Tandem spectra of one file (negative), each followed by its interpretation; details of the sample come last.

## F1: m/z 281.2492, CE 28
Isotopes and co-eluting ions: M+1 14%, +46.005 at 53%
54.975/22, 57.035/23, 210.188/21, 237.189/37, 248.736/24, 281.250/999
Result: Tentative composition C18H33O2-. Possibly formed in the source. RT = 3.7 min

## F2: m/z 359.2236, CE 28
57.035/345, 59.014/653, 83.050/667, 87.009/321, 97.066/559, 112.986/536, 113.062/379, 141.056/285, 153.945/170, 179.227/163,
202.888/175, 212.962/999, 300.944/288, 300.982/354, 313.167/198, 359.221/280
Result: Tentative composition C22H31O4-. (p = 0.81) The spectrum may be mixed. RT = 3.7 min.
Fragment ions: 57.035 = C3H5O-; 59.014 = C2H3O2-; 83.050 = C5H7O-; 87.009 = C3H3O3-; 97.066 = C6H9O-; 113.062 = C6H9O2-; 141.056 = C7H9O3-; 359.221 = C22H31O4- precursor

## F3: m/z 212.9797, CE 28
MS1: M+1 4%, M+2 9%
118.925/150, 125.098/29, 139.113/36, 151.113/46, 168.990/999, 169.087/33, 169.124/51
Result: [M-H]- of C4HF7O2; probably PFBA, O=C(O)C(F)(F)C(F)(F)C(F)(F)F or a near isomer. Likely class: Alkyl halides. (p = 0.85). RT = 3.7 min.
Fragment ions: 168.990 = C3F7- (loss of CO2)
Structure candidates for C4HF7O2 [M-H]-, most likely first: PFBA, O=C(O)C(F)(F)C(F)(F)C(F)(F)F: 0.49; other: 0.51

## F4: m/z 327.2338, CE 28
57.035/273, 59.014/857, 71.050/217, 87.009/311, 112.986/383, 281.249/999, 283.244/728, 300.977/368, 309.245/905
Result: Tentative composition C22H31O2-. The spectrum may be mixed. RT = 3.7 min

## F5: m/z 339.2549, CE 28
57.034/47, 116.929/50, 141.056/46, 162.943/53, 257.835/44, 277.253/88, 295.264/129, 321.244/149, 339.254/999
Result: C20H35O4-; most likely C20H36O4 as [M-H]-. No structure assigned. (p = 0.87) The spectrum may be mixed. RT = 3.7 min.
Fragment ions: 57.034 = C3H5O-; 141.056 = C7H9O3-; 277.253 = C19H33O- (loss of CH2O3); 295.264 = C19H35O2- (loss of CO2); 321.244 = C20H33O3- (loss of H2O); 339.254 = C20H35O4- precursor

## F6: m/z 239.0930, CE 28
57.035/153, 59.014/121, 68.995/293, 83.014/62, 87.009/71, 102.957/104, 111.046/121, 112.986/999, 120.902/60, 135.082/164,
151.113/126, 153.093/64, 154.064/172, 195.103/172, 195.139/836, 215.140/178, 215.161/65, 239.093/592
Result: C12H15O5-; most likely C12H16O5 as [M-H]-. No structure assigned. Some main peaks are unassigned, so the spectrum may be mixed. The spectrum may be mixed. RT = 3.7 min

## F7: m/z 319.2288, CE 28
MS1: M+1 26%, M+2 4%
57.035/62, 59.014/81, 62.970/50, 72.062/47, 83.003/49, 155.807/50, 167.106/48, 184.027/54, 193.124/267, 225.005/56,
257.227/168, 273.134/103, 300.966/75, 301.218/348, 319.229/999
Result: The ion is C20H31O3-. This scan alone may not settle the call. (p = 0.97). RT = 3.7 min.
Fragment ions: 57.035 = C3H5O-; 59.014 = C2H3O2-; 193.124 = C12H17O2-; 301.218 = C20H29O2- (loss of H2O); 319.229 = C20H31O3- precursor

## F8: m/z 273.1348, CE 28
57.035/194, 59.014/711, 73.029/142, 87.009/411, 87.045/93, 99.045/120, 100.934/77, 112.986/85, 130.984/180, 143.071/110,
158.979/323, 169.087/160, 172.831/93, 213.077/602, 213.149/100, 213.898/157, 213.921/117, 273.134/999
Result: Tentative composition C13H21O6-. (p = 0.51) The spectrum may be mixed. RT = 3.8 min.
Fragment ions: 57.035 = C3H5O-; 59.014 = C2H3O2-; 73.029 = C3H5O2-; 87.009 = C3H3O3-; 87.045 = C4H7O2-; 99.045 = C5H7O2-; 143.071 = C7H11O3-; 169.087 = C9H13O3-; 213.077 = C10H13O5- (loss of C3H8O); 273.134 = C13H21O6- precursor

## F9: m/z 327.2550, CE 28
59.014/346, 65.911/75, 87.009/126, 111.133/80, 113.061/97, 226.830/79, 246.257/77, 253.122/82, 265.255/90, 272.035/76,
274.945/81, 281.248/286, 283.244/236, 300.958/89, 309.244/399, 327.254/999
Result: The ion is C19H35O4-. This scan alone may not settle the call. The spectrum may be mixed. RT = 3.8 min

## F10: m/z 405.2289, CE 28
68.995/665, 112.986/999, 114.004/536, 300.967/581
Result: Tentative composition C23H33O6-. Some main peaks are unassigned, so the spectrum may be mixed. The spectrum may be mixed. RT = 3.8 min

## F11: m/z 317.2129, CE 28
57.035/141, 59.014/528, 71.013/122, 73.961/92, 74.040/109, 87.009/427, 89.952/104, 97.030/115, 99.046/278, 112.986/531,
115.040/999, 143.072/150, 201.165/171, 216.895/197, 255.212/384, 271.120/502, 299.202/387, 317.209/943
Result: Losses from the precursor: H2O to 299.202. Small ions: 143.072 C7H11O3-, 115.040 C5H7O3-, 99.046 C5H7O2-, 97.030 C5H5O2-, 87.009 C3H3O3-, 59.014 C2H3O2-, 57.035 C3H5O-. The spectrum may be mixed. RT = 3.8 min

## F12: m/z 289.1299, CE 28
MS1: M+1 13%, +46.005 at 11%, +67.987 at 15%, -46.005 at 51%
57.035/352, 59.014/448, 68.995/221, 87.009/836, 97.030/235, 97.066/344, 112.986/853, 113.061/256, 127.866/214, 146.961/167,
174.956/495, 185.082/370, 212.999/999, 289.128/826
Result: Tentative composition C13H21O7-. This scan alone may not settle the call. RT = 3.8 min

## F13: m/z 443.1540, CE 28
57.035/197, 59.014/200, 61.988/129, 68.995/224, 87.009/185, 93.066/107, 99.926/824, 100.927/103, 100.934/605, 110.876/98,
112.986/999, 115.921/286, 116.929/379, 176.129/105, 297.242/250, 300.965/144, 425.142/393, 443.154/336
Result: Tentative composition C18H26F3O9-. Another ion of the same compound would help confirm this. The spectrum may be mixed. RT = 3.8 min

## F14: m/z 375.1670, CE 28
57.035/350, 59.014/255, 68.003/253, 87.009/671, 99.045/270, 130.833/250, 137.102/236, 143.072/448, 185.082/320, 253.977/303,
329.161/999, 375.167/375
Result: Tentative composition C17H27O9-. Another ion of the same compound would help confirm this. (p = 0.73) The spectrum may be mixed. RT = 3.8 min.
Fragment ions: 57.035 = C3H5O-; 59.014 = C2H3O2-; 87.009 = C3H3O3-; 99.045 = C5H7O2-; 143.072 = C7H11O3-; 185.082 = C9H13O4-; 329.161 = C16H25O7- (loss of CH2O2); 375.167 = C17H27O9- precursor

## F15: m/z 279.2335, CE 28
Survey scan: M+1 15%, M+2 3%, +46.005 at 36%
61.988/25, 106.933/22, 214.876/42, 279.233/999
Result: Tentative composition C18H31O2-. RT = 3.9 min

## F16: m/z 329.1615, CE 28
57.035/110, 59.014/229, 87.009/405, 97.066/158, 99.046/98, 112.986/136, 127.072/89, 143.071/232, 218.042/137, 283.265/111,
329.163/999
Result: Tentative composition C16H25O7-. This scan alone may not settle the call. (p = 0.73) The spectrum may be mixed. RT = 3.9 min.
Fragment ions: 57.035 = C3H5O-; 59.014 = C2H3O2-; 87.009 = C3H3O3-; 97.066 = C6H9O-; 99.046 = C5H7O2-; 143.071 = C7H11O3-; 329.163 = C16H25O7- precursor

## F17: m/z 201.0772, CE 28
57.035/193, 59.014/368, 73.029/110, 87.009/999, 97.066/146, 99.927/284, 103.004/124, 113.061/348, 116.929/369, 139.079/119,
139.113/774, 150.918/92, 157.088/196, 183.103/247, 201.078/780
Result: Tentative composition C9H13O5-. This scan alone may not settle the call. (p = 0.83) The spectrum may be mixed. RT = 3.9 min.
Fragment ions: 57.035 = C3H5O-; 59.014 = C2H3O2-; 73.029 = C3H5O2-; 87.009 = C3H3O3-; 97.066 = C6H9O-; 103.004 = C3H3O4- (loss of C6H10O); 113.061 = C6H9O2- (loss of C3H4O3); 157.088 = C8H13O3- (loss of CO2); 201.078 = C9H13O5- precursor

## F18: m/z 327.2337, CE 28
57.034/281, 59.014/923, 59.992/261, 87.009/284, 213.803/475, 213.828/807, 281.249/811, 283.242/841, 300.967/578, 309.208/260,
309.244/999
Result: The ion is C22H31O2-. This scan alone may not settle the call. The spectrum may be mixed. RT = 3.9 min

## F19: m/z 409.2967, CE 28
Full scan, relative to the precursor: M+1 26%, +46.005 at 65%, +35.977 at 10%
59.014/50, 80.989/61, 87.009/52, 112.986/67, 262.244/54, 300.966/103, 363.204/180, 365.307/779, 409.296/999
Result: C24H41O5-; most likely C24H42O5 as [M-H]-. No structure assigned. (p = 0.75). RT = 3.9 min.
Fragment ions: 59.014 = C2H3O2-; 87.009 = C3H3O3-; 365.307 = C23H41O3- (loss of CO2); 409.296 = C24H41O5- precursor
Structure candidates for C24H42O5 [M-H]-, most likely first: CCCCCCCCCCCCCCCCCC(O)=C1C(=O)OC(C)(C)OC1=O: 0.04; CCCCC(CC)CC1(C(=O)O)CC2OC2CC1(CC(CC)CCCC)C(=O)O: 0.04; CCCCC(CC)CC1(C(=O)O)CCC2OC2C1(CC(CC)CCCC)C(=O)O: 0.04; other: 0.88

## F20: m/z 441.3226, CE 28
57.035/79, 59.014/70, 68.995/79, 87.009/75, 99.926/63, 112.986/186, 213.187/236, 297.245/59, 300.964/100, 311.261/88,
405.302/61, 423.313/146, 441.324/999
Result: Tentative composition C25H45O6-. This scan alone may not settle the call. (p = 0.73) The spectrum may be mixed. RT = 3.9 min.
Fragment ions: 57.035 = C3H5O-; 59.014 = C2H3O2-; 87.009 = C3H3O3-; 213.187 = C13H25O2-; 311.261 = C19H35O3-; 405.302 = C25H41O4- (loss of 2 H2O); 423.313 = C25H43O5- (loss of H2O); 441.324 = C25H45O6- precursor

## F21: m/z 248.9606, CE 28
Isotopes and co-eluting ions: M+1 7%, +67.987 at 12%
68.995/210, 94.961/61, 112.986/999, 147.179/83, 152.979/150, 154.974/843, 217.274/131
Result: Likely inorganic or metal-containing ion. (p = 0.80). RT = 3.9 min

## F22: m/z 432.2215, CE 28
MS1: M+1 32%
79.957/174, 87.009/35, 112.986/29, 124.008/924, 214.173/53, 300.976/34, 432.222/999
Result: Tentative composition C22H35NNaO4S-. Another ion of the same compound would help confirm this. (p = 0.61). RT = 3.9 min.
Fragment ions: 124.008 = C2H6NO3S-; 432.222 = C22H35NNaO4S- precursor

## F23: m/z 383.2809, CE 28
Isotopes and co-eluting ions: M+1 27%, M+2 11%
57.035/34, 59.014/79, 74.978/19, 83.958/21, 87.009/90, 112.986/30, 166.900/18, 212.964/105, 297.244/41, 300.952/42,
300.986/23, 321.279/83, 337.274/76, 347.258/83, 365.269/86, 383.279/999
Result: The ion is C22H39O5-. RT = 3.9 min

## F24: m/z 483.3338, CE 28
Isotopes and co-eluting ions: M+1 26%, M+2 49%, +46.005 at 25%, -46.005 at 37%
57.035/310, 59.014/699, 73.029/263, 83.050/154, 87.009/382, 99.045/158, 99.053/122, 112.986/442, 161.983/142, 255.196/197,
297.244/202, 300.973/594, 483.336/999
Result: Tentative composition C27H47O7-. This scan alone may not settle the call. (p = 0.83). RT = 3.9 min.
Fragment ions: 57.035 = C3H5O-; 59.014 = C2H3O2-; 83.050 = C5H7O-; 87.009 = C3H3O3-; 99.045 = C5H7O2-; 255.196 = C15H27O3-; 297.244 = C18H33O3-; 483.336 = C27H47O7- precursor

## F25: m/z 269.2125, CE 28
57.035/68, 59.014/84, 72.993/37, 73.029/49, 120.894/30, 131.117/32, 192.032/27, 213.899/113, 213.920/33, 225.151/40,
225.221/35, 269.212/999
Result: The ion is C16H29O3-. (p = 0.91) The spectrum may be mixed. RT = 3.9 min.
Fragment ions: 57.035 = C3H5O-; 59.014 = C2H3O2-; 72.993 = C2HO3-; 73.029 = C3H5O2-; 225.151 = C13H21O3- (loss of C3H8); 269.212 = C16H29O3- precursor

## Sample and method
Source: Mus musculus
Acquired on: Thermo Q Exactive HF hybrid Orbitrap
Sample: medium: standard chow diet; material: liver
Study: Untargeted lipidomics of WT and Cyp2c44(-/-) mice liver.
